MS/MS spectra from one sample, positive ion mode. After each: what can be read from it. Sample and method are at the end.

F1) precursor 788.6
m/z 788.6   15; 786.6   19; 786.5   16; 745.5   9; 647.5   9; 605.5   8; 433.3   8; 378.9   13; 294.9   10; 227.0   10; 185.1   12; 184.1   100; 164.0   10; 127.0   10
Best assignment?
Tentatively the lipid PC 36:1 (C44H86NO8P, [M+H]+). This scan alone may not settle the call. Elutes at 566 s.

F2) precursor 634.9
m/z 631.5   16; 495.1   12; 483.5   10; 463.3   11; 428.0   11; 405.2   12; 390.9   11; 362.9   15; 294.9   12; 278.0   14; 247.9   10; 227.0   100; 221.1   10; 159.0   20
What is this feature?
Likely inorganic or metal-containing ion. This scan alone may not settle the call. Elutes at 567 s.

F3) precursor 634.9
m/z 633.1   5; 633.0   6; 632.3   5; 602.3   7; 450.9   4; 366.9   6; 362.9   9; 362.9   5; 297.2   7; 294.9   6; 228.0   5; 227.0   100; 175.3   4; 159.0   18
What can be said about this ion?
Likely inorganic or metal-containing ion. This scan alone may not settle the call. Elutes at 569 s.

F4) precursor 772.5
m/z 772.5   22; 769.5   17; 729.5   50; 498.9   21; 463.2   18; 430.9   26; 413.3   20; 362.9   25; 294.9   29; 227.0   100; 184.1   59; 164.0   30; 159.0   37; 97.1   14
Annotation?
Tentative composition C43H76NNaO7P+. Another ion of the same compound would help confirm this. Elutes at 571 s.

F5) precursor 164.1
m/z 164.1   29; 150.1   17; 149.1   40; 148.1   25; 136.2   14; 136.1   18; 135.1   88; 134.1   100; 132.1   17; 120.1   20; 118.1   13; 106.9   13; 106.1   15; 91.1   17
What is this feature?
Ion C11H18N+, likely [M+H]+ of C11H17N; structure open. This scan alone may not settle the call. Elutes at 572 s.

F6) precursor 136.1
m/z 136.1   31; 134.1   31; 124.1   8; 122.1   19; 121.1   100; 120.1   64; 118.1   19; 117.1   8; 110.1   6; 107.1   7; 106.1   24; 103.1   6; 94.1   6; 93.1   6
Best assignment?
Composition C9H14N+; not identified further. Class: Pyridines and derivatives. This scan alone may not settle the call. Elutes at 575 s.

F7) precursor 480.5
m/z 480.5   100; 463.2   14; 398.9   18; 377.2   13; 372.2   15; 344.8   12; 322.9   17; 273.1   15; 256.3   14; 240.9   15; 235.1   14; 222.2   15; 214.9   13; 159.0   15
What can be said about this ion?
Tentative composition C32H66NO+. This scan alone may not settle the call. Elutes at 577 s.

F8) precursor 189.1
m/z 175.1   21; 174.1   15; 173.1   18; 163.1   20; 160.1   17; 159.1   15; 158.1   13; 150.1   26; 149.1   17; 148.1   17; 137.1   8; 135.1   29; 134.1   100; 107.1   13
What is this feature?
Composition C12H17N2+; not identified further. This scan alone may not settle the call. Elutes at 578 s.

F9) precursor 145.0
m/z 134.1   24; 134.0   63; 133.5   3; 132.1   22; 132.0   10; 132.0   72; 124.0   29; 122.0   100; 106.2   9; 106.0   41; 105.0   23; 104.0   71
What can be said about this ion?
Likely inorganic or metal-containing ion. This scan alone may not settle the call. Elutes at 589 s.

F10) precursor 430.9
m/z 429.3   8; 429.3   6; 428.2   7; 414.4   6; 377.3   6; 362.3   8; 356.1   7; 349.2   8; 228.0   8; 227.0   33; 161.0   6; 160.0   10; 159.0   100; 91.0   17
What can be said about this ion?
Likely inorganic or metal-containing ion. This scan alone may not settle the call. Elutes at 592 s.

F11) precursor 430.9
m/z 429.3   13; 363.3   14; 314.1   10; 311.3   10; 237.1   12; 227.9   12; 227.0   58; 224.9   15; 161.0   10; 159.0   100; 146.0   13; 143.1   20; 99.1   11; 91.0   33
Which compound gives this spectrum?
Likely inorganic or metal-containing ion. This scan alone may not settle the call. Elutes at 593 s.

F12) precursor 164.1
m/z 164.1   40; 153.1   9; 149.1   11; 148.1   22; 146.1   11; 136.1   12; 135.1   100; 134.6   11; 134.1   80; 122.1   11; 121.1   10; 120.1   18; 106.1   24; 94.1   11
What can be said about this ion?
Ion C11H18N+, likely [M+H]+ of C11H17N; structure open. This scan alone may not settle the call. Elutes at 603 s.

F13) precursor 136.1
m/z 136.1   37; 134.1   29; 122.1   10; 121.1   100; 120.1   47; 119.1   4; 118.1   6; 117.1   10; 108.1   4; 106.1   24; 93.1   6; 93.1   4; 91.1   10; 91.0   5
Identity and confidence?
Composition C9H14N+; not identified further. Class: Pyridines and derivatives. This scan alone may not settle the call. Elutes at 607 s.

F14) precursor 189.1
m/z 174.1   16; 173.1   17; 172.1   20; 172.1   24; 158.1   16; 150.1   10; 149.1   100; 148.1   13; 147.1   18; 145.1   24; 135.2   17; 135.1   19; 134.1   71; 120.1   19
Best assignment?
Composition C12H17N2+; not identified further. This scan alone may not settle the call. Elutes at 608 s.

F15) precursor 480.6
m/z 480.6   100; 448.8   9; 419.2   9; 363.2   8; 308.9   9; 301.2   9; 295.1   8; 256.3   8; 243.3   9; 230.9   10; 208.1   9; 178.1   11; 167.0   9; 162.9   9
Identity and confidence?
Tentative composition C33H70N+. This scan alone may not settle the call. Elutes at 615 s.

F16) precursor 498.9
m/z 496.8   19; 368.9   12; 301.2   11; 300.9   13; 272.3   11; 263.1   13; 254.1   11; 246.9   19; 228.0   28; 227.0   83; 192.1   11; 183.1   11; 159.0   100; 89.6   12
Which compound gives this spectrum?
Likely inorganic or metal-containing ion. This scan alone may not settle the call. Elutes at 634 s.

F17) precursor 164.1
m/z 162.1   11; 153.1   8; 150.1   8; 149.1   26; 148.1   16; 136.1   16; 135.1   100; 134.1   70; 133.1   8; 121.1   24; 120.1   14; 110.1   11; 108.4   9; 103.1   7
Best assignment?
Ion C11H18N+, likely [M+H]+ of C11H17N; structure open. This scan alone may not settle the call. Elutes at 638 s.

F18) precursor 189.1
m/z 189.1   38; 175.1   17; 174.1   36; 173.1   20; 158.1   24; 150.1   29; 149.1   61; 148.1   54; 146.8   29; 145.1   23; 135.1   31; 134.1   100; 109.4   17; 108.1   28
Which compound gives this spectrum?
Tentative composition C12H17N2+. This scan alone may not settle the call. Elutes at 640 s.

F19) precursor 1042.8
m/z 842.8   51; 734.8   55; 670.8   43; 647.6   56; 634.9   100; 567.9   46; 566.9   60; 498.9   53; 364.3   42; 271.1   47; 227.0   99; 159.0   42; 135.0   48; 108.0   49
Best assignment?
Tentative composition C64H109NNaO8+. Another ion of the same compound would help confirm this. Elutes at 642 s.

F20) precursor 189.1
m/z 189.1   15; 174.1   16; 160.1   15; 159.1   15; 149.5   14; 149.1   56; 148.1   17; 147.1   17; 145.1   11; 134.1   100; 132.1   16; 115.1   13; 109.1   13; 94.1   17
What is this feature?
Composition C12H17N2+; not identified further. This scan alone may not settle the call. Elutes at 643 s.

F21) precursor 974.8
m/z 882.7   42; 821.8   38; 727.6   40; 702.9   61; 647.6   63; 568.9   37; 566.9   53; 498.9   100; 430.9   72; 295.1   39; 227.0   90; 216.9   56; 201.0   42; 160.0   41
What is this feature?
Tentative composition C63H108NO6+. This scan alone may not settle the call. Elutes at 643 s.

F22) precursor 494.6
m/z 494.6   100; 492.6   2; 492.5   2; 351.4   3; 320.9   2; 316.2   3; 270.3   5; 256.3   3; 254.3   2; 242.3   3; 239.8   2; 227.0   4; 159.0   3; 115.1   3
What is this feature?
Composition C34H72N+; not identified further. This scan alone may not settle the call. Elutes at 651 s.

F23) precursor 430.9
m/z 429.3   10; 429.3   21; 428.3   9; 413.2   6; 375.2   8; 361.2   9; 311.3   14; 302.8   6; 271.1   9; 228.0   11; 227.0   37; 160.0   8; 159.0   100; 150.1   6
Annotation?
Likely inorganic or metal-containing ion. This scan alone may not settle the call. Elutes at 658 s.

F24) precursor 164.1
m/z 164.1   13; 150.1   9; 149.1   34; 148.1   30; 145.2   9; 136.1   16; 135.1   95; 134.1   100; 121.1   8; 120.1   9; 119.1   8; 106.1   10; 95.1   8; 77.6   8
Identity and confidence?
Tentative composition C11H18N+. This scan alone may not settle the call. Elutes at 668 s.

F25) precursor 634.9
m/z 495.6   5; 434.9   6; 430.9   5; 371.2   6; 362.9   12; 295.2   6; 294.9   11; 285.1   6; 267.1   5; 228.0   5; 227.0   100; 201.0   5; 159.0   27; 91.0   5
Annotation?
Likely inorganic or metal-containing ion. This scan alone may not settle the call. Elutes at 669 s.

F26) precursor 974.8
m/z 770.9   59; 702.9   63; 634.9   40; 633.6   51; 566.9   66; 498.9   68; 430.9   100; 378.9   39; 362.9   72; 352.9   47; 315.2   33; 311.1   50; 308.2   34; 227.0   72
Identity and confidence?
Tentative composition C63H108NO6+. This scan alone may not settle the call. Elutes at 675 s.

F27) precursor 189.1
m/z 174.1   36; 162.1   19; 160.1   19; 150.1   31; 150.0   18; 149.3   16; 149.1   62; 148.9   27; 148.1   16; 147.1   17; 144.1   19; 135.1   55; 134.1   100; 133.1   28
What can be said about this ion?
Tentative composition C12H17N2+. This scan alone may not settle the call. Elutes at 676 s.

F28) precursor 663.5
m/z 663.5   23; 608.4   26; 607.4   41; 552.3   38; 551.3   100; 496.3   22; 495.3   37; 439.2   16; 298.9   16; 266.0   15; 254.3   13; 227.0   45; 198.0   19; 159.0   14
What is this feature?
Composition C42H64O4P+; not identified further. This scan alone may not settle the call. Elutes at 677 s.

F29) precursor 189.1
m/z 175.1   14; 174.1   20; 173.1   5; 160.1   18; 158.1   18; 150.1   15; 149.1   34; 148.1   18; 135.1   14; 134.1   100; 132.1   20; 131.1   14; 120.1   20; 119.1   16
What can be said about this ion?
Tentative composition C12H17N2+. This scan alone may not settle the call. Elutes at 680 s.

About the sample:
Source: Homo sapiens
Instrument: maXis
Preparation in this study: Mucus samples analysed by UPLC-MS/MS on a maXis QTOF instrument.
Run details: material: lung mucus (sputum)
Project: CF sinusitis samples
Accession: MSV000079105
